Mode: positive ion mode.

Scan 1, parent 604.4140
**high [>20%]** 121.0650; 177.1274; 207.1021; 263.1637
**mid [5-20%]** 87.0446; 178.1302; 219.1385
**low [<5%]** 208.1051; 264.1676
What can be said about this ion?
Formula: undetermined. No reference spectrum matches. Eluted at 6.3 min.

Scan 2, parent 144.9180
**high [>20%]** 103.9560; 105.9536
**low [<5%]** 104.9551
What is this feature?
Likely inorganic or metal-containing ion. Eluted at 6.4 min.

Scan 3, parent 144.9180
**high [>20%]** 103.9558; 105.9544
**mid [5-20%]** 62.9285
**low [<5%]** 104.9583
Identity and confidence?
Likely inorganic or metal-containing ion. Eluted at 6.4 min.

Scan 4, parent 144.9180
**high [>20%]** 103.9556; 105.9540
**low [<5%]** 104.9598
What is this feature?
Likely inorganic or metal-containing ion. Eluted at 6.4 min.

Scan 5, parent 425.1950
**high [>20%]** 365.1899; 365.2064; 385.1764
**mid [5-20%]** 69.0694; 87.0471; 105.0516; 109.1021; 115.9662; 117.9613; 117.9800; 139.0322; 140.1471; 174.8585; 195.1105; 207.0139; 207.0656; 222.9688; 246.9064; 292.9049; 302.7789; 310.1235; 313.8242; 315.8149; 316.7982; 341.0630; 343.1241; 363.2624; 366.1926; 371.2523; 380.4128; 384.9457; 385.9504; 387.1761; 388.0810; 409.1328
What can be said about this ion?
Formula: undetermined. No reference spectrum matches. Eluted at 6.5 min.

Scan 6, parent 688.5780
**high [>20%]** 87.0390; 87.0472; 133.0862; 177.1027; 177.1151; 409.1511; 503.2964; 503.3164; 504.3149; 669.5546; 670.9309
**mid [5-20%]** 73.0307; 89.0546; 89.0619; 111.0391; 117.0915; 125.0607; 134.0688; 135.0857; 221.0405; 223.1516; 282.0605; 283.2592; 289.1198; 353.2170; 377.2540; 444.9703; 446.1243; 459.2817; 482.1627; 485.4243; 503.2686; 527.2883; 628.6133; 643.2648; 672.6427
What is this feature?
Formula: undetermined. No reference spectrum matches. Eluted at 6.5 min.

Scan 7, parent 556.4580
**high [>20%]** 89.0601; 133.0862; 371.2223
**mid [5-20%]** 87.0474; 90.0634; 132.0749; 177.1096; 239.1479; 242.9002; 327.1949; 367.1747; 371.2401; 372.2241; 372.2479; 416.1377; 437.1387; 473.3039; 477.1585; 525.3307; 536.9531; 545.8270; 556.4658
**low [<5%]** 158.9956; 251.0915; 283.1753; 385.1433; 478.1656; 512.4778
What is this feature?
Formula: undetermined. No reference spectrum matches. Eluted at 6.5 min.

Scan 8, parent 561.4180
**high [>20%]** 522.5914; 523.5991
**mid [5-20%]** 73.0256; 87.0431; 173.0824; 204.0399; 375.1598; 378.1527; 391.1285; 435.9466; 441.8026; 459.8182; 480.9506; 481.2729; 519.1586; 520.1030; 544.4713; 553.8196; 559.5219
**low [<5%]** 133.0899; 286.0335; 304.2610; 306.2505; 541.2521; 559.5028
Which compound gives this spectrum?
Best ion formula, uncertain: C34H57O6+. A better scan would help confirm this. Eluted at 6.5 min.

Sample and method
Mass spectrometer: Xevo TQ MS
Study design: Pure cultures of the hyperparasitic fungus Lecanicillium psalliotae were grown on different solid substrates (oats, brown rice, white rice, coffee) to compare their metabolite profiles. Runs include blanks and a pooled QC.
Run type: blank
Title: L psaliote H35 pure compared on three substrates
Tags: Hyperparasite fungi
